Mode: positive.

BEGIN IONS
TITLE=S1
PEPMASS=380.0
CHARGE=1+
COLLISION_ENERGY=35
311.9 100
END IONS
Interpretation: Likely inorganic or metal-containing ion. This scan alone may not settle the call. tR 14.0 min.

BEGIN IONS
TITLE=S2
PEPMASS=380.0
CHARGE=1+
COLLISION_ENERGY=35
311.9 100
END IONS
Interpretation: Likely inorganic or metal-containing ion. This scan alone may not settle the call. tR 13.7 min.

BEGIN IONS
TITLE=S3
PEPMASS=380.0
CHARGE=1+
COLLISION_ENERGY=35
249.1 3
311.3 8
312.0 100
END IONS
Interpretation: Likely inorganic or metal-containing ion. tR 12.7 min.

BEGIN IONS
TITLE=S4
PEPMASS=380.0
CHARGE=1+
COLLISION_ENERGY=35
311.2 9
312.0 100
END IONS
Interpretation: Likely inorganic or metal-containing ion. tR 12.7 min.

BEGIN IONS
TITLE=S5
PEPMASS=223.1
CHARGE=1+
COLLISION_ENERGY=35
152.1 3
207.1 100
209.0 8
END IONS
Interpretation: Tentative composition C11H15N2O3+. Another ion of the same compound would help confirm this. tR 12.4 min.

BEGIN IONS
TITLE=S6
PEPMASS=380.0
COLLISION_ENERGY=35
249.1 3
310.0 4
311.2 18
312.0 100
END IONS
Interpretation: Likely inorganic or metal-containing ion. The spectrum may be mixed. tR 12.9 min.

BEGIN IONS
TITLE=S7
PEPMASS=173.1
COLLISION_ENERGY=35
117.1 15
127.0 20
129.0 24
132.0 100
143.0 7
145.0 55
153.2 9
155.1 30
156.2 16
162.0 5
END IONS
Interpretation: Tentative composition C8H17N2O2+. Another ion of the same compound would help confirm this. tR 12.5 min.

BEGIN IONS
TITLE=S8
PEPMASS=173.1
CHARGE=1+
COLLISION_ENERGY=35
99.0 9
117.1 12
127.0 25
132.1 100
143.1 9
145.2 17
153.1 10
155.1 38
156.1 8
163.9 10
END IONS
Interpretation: Tentative composition C8H17N2O2+. Another ion of the same compound would help confirm this. tR 12.8 min.

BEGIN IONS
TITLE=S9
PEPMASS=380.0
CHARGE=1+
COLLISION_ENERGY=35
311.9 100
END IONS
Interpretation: Likely inorganic or metal-containing ion. This scan alone may not settle the call. tR 13.0 min.

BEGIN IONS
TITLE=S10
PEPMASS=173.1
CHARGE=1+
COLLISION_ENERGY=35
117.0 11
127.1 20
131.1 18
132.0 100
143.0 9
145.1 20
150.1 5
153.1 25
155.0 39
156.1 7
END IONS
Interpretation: Tentative composition C8H17N2O2+. Another ion of the same compound would help confirm this. tR 12.8 min.

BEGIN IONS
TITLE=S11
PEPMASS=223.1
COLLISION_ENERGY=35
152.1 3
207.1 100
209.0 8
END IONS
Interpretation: Tentative composition C11H15N2O3+. Another ion of the same compound would help confirm this. tR 12.5 min.

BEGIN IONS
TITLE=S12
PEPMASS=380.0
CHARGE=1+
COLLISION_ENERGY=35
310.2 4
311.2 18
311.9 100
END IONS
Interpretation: Likely inorganic or metal-containing ion. This scan alone may not settle the call. tR 14.0 min.

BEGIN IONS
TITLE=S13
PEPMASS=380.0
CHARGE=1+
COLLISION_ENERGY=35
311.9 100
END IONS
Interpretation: Likely inorganic or metal-containing ion. This scan alone may not settle the call. tR 12.7 min.

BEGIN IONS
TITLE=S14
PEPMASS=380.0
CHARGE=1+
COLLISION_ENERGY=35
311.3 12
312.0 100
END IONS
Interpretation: Likely inorganic or metal-containing ion. This scan alone may not settle the call. tR 12.5 min.

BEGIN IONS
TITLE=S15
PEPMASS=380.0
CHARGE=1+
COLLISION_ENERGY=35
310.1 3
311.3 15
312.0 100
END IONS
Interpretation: Likely inorganic or metal-containing ion. This scan alone may not settle the call. tR 13.3 min.

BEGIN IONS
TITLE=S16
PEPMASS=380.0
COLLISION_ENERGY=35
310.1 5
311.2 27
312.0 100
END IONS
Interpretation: Likely inorganic or metal-containing ion. This scan alone may not settle the call. The spectrum may be mixed. tR 12.5 min.

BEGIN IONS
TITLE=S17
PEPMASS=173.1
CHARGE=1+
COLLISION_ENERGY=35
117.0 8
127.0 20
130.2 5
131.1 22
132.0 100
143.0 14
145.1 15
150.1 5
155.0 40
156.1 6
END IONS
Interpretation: Tentative composition C8H17N2O2+. Another ion of the same compound would help confirm this. tR 12.8 min.

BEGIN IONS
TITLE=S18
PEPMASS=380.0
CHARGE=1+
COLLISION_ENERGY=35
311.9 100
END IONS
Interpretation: Likely inorganic or metal-containing ion. This scan alone may not settle the call. tR 12.9 min.

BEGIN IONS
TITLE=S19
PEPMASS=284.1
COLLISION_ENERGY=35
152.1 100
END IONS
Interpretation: Tentative composition C10H14N5O5+. This scan alone may not settle the call. tR 12.8 min.

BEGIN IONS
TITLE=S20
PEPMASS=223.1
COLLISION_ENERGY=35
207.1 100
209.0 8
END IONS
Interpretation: Tentative composition C11H15N2O3+. Another ion of the same compound would help confirm this. tR 12.4 min.

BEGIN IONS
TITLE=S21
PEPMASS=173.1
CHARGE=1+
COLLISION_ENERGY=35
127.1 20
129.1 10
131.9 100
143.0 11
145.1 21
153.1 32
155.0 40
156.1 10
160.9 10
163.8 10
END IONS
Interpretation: Tentative composition C8H17N2O2+. Another ion of the same compound would help confirm this. tR 12.6 min.

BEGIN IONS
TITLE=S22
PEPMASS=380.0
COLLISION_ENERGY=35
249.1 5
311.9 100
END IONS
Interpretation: Likely inorganic or metal-containing ion. This scan alone may not settle the call. tR 12.8 min.

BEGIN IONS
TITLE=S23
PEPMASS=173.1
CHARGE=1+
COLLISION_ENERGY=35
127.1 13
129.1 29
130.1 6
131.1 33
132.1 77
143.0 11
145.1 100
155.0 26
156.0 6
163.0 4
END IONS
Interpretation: Tentative composition C8H17N2O2+. Another ion of the same compound would help confirm this. tR 12.4 min.

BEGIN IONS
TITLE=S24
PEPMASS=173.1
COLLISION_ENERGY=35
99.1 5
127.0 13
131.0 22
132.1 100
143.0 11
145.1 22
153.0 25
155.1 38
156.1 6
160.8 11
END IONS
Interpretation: Tentative composition C8H17N2O2+. Another ion of the same compound would help confirm this. tR 12.9 min.

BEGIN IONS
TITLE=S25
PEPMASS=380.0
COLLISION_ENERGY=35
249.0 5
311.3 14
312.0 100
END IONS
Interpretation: Likely inorganic or metal-containing ion. This scan alone may not settle the call. tR 12.5 min.

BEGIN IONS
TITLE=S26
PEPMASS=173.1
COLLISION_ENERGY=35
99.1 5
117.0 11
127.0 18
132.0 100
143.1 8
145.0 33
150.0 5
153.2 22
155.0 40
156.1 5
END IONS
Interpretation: Tentative composition C8H17N2O2+. Another ion of the same compound would help confirm this. tR 12.9 min.

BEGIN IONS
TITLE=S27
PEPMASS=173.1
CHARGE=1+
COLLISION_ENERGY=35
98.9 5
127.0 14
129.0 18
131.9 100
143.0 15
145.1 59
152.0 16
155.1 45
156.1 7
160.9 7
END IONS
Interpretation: Tentative composition C8H17N2O2+. Another ion of the same compound would help confirm this. tR 12.4 min.

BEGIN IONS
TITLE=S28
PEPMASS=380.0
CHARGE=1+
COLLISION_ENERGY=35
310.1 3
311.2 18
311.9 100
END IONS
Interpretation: Likely inorganic or metal-containing ion. This scan alone may not settle the call. tR 12.6 min.

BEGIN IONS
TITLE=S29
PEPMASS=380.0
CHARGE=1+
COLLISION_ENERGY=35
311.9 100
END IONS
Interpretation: Likely inorganic or metal-containing ion. This scan alone may not settle the call. tR 12.6 min.

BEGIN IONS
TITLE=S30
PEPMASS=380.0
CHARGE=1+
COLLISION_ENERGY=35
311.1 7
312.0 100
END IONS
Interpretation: Likely inorganic or metal-containing ion. tR 14.0 min.

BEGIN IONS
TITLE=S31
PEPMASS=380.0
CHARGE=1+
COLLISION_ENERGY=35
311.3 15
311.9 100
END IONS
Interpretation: Likely inorganic or metal-containing ion. This scan alone may not settle the call. tR 13.0 min.

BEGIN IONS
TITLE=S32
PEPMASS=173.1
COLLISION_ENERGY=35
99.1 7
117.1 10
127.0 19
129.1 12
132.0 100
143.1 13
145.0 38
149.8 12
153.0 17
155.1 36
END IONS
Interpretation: Tentative composition C8H17N2O2+. Another ion of the same compound would help confirm this. tR 12.5 min.

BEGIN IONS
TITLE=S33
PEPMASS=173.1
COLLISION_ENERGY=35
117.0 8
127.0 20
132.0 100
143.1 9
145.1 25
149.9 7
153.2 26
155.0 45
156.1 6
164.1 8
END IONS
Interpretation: Tentative composition C8H17N2O2+. Another ion of the same compound would help confirm this. tR 12.6 min.

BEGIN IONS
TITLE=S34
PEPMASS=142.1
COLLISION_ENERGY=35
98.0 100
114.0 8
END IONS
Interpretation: Tentative composition C6H12N3O+. This scan alone may not settle the call. tR 13.7 min.

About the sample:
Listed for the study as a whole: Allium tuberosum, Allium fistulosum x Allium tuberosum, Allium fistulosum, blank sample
Mass spectrometer: LTQ-FT (Thermo Fisher Scientific)
Sample: cultivar: Nakamidori; tissue: leaf; organism: Allium fistulosum x Allium tuberosum
Data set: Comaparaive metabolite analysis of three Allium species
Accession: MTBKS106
